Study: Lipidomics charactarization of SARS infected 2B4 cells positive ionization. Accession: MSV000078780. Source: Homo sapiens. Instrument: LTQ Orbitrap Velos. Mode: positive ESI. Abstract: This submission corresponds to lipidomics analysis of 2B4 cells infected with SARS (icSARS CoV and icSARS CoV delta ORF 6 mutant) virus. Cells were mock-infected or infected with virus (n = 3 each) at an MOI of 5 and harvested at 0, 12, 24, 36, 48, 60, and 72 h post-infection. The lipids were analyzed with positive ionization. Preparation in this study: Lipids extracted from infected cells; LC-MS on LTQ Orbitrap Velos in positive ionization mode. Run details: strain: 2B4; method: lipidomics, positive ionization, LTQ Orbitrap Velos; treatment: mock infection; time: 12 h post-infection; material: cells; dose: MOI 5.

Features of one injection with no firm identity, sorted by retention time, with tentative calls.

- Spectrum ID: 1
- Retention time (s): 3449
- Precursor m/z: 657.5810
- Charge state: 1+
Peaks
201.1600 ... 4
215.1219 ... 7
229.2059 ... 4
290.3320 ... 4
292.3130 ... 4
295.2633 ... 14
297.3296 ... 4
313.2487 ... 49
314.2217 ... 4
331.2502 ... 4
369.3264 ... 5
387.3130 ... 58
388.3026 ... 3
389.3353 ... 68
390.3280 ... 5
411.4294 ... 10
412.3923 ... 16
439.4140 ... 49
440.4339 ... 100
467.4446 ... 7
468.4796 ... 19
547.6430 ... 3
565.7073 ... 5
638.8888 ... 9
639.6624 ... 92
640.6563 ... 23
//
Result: The ion is C43H77O4+. A better scan would help confirm this. Much of the strong signal is not assigned to this ion.

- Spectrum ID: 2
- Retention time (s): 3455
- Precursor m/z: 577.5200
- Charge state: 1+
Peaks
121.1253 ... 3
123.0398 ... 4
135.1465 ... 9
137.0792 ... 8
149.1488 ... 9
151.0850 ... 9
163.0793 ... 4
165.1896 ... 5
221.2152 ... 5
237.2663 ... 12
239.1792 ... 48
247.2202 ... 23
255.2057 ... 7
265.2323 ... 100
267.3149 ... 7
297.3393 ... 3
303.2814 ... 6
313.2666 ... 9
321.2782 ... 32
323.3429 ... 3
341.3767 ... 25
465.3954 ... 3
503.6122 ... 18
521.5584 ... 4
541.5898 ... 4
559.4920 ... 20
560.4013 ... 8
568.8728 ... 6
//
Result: The ion is C37H69O4+. A better scan would help confirm this.

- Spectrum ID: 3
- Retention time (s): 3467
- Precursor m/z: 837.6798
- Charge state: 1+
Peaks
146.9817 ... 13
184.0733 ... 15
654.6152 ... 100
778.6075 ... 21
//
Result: Likely the lipid SM 42:1;O2 (C47H95N2O6P, [M+Na]+).
Annotated peaks: 146.9817 C2H5NaO4P+; 778.6075 C44H86NNaO6P+

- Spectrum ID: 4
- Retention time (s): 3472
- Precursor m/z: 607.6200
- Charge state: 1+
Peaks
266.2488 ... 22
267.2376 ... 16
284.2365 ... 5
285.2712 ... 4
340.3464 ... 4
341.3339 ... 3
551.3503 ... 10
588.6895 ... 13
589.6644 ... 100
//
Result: Tentative composition C40H80NO2+. What was isolated is the M+1 isotope of that ion.

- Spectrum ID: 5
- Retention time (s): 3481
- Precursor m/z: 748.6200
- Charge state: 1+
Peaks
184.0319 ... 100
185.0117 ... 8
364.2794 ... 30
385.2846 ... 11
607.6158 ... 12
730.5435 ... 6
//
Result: Tentative composition C42H87NO7P+. A better scan would help confirm this.

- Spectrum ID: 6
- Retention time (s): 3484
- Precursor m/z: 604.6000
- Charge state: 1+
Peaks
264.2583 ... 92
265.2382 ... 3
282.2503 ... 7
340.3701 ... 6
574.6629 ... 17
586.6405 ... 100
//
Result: Tentative composition C40H78NO2+. A better scan would help confirm this. Much of the strong signal is not assigned to this ion.

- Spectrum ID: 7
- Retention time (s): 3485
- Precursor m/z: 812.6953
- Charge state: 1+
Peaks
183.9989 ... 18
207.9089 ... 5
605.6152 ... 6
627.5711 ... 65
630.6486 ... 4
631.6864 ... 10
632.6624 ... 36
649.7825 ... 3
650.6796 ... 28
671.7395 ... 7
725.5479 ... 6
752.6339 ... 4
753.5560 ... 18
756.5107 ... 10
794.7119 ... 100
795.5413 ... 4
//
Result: Tentative composition C48H94NO8+.

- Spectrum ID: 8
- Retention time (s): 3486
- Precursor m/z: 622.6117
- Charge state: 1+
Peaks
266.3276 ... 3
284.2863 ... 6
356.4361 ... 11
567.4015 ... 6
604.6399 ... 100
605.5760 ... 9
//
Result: The ion is C40H80NO3+. A better scan would help confirm this.

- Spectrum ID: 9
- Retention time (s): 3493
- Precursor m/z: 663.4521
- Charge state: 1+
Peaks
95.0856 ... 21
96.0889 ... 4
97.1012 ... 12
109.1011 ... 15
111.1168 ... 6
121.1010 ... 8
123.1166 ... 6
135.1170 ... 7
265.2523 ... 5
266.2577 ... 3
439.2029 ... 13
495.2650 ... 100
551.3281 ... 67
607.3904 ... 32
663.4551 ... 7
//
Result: [M+H]+ of C42H63O4P; probably Tris(2,4-di-tert-butylphenyl)phosphate, CC(C)(C)c1ccc(OP(=O)(Oc2ccc(C(C)(C)C)cc2C(C)(C)C)Oc2ccc(C(C)(C)C)cc2C(C)(C)C)c(C(C)(C)C)c1 or a near isomer. Likely class: Organic phosphoric acids and derivatives.
Annotated peaks: 95.0856 C7H11+; 97.1012 C7H13+; 109.1011 C8H13+; 111.1168 C8H15+; 121.1010 C9H13+; 123.1166 C9H15+; 135.1170 C10H15+; 265.2523 C18H33O+; 439.2029 C26H32O4P+; 495.2650 C30H40O4P+; 551.3281 C34H48O4P+; 607.3904 C38H56O4P+; 663.4551 C42H64O4P+ (precursor)
Possible structures for C42H63O4P [M+H]+ (probability): Tris(2,4-di-tert-butylphenyl)phosphate, CC(C)(C)c1ccc(OP(=O)(Oc2ccc(C(C)(C)C)cc2C(C)(C)C)Oc2ccc(C(C)(C)C)cc2C(C)(C)C)c(C(C)(C)C)c1: 38%; tris(3,5-ditert-butylphenyl) phosphate, CC(C)(C)c1cc(OP(=O)(Oc2cc(C(C)(C)C)cc(C(C)(C)C)c2)Oc2cc(C(C)(C)C)cc(C(C)(C)C)c2)cc(C(C)(C)C)c1: 4%; not listed: 58%

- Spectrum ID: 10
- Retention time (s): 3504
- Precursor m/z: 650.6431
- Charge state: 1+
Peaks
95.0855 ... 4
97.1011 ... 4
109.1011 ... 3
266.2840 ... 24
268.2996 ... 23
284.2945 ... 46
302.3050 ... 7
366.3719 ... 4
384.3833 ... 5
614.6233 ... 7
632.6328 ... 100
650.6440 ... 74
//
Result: Tentatively the lipid Cer 42:1;O2 (C42H83NO3, [M+H]+).
Annotated peaks: 95.0855 C7H11+; 266.2840 C18H36N+; 268.2996 C18H38N+; 284.2945 C18H38NO+; 302.3050 C18H40NO2+; 384.3833 C24H50NO2+; 614.6233 C42H80NO+; 632.6328 C42H82NO2+; 650.6440 C42H84NO3+ (precursor)

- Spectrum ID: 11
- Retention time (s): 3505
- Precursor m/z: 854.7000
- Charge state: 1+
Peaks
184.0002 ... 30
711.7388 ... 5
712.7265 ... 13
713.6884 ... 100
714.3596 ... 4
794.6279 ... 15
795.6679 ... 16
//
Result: Tentative composition C50H97NO7P+. A better scan would help confirm this.

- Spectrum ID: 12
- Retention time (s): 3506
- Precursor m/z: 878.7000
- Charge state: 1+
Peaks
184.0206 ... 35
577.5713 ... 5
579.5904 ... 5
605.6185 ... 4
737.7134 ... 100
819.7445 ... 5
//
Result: Tentative composition C52H97NO7P+. A better scan would help confirm this.
Annotated peaks: 577.5713 C42H73+; 737.7134 C51H93O2+

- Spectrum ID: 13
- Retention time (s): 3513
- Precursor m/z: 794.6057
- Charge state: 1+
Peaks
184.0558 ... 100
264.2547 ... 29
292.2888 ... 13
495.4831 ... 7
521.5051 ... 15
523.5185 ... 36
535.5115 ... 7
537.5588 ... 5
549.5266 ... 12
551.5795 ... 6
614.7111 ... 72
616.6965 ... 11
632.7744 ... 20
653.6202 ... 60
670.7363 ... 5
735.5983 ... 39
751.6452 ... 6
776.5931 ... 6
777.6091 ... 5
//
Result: The ion is C46H85NO7P+. A better scan would help confirm this. Much of the strong signal is not assigned to this ion.

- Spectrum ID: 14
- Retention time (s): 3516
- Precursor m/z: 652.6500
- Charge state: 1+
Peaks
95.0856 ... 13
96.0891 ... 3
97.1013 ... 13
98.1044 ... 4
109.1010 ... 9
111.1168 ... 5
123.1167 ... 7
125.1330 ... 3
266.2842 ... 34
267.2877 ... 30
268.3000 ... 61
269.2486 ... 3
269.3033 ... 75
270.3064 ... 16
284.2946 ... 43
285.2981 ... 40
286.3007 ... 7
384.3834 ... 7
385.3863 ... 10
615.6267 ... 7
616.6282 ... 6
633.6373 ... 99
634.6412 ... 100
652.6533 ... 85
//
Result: Tentative composition C42H84NO3+. What was isolated is the M+2 isotope of that ion.

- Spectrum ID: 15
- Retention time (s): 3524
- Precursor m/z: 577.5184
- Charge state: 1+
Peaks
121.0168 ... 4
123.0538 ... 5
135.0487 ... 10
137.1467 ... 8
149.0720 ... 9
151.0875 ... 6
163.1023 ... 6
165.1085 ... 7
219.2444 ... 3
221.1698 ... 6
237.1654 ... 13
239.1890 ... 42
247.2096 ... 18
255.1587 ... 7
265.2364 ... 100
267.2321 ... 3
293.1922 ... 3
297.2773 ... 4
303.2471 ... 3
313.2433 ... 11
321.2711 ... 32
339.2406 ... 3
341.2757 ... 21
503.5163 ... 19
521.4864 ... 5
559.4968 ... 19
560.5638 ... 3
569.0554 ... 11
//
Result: Tentative composition C37H69O4+. A better scan would help confirm this. Much of the strong signal is not assigned to this ion.

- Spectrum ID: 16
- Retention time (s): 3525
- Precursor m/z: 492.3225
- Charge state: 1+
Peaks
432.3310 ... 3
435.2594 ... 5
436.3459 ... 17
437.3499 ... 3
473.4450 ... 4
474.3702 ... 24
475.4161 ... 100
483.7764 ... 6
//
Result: Tentative composition C28H47NO4P+. This ion alone may not settle the call. Much of the strong signal is not assigned to this ion.

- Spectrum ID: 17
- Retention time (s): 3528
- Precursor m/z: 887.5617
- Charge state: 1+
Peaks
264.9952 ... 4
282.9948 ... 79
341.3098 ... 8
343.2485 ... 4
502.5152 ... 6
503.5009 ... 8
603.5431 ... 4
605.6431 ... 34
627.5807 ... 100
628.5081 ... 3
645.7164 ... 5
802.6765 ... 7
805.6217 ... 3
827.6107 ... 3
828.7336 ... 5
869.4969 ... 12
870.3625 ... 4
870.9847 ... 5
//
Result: Tentatively the lipid PI 38:4 (C47H83O13P, [M+H]+).
Annotated peaks: 627.5807 C39H80O3P+

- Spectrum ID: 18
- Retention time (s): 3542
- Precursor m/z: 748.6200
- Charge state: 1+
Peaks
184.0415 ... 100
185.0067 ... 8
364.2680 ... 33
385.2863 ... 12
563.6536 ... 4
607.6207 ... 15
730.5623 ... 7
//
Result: Tentative composition C42H87NO7P+. A better scan would help confirm this. Much of the strong signal is not assigned to this ion.

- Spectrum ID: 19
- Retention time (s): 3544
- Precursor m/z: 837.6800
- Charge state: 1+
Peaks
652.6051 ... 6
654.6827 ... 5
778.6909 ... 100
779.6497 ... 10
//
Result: The ion is C47H95N2NaO6P+. A better scan would help confirm this.
